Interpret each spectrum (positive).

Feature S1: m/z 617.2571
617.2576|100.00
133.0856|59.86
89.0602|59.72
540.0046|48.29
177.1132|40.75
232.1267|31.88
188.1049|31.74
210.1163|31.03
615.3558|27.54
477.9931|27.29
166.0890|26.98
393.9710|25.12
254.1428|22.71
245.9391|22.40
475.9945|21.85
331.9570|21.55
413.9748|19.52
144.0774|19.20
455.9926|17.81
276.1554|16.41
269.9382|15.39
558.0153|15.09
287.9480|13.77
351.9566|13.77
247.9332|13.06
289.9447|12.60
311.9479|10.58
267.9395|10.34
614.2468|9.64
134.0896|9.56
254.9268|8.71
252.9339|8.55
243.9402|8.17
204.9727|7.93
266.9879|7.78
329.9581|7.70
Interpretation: Best ion formula, uncertain: C30H42NaO12+. This scan alone may not settle the call. Some main peaks are unassigned, so the spectrum may be mixed. Eluted at 3.5 min.

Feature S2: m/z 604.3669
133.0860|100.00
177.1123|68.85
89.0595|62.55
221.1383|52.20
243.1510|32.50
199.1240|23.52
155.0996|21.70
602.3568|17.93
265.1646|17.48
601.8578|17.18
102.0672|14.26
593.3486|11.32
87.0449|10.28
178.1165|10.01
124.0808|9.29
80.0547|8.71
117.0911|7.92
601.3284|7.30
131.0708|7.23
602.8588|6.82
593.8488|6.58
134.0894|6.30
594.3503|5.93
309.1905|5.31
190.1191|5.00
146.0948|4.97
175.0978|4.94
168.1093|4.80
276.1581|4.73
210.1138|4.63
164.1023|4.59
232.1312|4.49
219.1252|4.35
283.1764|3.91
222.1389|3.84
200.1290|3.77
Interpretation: Best ion formula, uncertain: C30H54NO11+. This scan alone may not settle the call. Eluted at 3.5 min.
Peak assignments: 87.0449 C4H7O2+; 89.0595 C4H9O2+; 117.0911 C6H13O2+; 131.0708 C6H11O3+; 133.0860 C6H13O3+; 177.1123 C8H17O4+; 221.1383 C10H21O5+; 265.1646 C12H25O6+; 276.1581 C16H22NO3+; 309.1905 C14H29O7+

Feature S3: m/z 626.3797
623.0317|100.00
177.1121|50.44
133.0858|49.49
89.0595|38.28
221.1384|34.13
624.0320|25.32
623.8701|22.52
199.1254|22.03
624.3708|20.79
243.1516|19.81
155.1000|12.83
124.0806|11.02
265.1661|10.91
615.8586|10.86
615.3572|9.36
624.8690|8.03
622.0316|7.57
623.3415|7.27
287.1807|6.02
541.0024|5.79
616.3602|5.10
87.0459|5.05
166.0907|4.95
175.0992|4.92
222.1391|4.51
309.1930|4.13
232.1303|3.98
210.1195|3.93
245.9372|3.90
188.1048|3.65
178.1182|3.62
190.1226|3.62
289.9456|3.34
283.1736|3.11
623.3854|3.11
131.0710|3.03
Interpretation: By mass alone: 133.0858 C6H13O3+, 89.0595 C4H9O2+. Often a marker: 133.0858 (polyethylene glycol unit), 89.0595 (polyethylene glycol unit); isomers are possible. Eluted at 3.5 min.

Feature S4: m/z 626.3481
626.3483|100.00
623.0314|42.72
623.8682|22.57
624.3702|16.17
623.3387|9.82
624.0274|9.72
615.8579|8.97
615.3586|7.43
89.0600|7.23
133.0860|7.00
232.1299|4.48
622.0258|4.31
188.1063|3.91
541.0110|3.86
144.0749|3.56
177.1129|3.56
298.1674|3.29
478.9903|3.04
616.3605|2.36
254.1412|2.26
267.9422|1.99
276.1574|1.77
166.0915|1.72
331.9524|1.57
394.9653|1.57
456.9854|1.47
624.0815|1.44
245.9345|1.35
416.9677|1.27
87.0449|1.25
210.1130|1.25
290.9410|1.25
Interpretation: Best ion formula, uncertain: C30H53NNaO11+. This ion alone may not settle the call. Eluted at 3.5 min.

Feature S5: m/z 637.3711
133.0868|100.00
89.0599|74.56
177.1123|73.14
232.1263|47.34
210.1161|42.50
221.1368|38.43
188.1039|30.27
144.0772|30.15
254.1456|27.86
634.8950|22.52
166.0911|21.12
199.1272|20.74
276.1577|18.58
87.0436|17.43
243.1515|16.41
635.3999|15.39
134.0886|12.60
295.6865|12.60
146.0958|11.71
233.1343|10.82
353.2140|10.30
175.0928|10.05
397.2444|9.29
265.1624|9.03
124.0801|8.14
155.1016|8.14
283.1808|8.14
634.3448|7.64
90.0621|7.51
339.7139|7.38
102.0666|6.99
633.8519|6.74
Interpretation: By mass alone: 146.0958 C10H12N+, 89.0599 C4H9O2+, 87.0436 C4H7O2+. Often a marker: 89.0599 (polyethylene glycol unit); isomers are possible. Eluted at 3.5 min.

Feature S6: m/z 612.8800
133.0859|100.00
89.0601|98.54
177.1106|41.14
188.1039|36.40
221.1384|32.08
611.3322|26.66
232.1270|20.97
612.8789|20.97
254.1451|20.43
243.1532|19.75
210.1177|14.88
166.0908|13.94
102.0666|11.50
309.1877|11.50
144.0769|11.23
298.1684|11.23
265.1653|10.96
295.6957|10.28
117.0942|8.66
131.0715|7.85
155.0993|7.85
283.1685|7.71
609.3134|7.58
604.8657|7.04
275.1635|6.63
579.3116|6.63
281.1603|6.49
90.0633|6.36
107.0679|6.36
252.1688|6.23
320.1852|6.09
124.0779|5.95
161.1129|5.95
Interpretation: By mass alone: 133.0859 C6H13O3+, 89.0601 C4H9O2+. Often a marker: 133.0859 (polyethylene glycol unit), 89.0601 (polyethylene glycol unit); isomers are possible. Eluted at 3.5 min.

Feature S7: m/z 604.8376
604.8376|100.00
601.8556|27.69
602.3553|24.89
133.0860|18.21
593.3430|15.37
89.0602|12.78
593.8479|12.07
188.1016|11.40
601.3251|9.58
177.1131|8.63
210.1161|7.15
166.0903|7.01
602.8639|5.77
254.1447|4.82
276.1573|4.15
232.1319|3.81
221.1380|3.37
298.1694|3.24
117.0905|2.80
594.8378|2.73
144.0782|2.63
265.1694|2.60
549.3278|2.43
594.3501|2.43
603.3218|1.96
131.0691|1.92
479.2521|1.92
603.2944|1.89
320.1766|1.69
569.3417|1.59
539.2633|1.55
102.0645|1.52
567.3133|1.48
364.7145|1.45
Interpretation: By mass alone: 133.0860 C6H13O3+, 89.0602 C4H9O2+. Often a marker: 133.0860 (polyethylene glycol unit), 89.0602 (polyethylene glycol unit); isomers are possible. Eluted at 3.5 min.

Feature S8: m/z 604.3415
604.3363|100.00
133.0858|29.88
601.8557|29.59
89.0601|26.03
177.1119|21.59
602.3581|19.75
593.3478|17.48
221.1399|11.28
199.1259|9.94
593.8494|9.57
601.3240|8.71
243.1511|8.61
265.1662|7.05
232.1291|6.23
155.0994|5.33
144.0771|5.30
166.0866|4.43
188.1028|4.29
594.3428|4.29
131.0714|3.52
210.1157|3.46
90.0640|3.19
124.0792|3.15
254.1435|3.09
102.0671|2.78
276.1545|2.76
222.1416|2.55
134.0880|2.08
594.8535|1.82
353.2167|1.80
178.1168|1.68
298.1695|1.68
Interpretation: By mass alone: 166.0866 C9H12NO2+, 133.0858 C6H13O3+, 89.0601 C4H9O2+. Often a marker: 133.0858 (polyethylene glycol unit), 89.0601 (polyethylene glycol unit); isomers are possible. Eluted at 3.5 min.
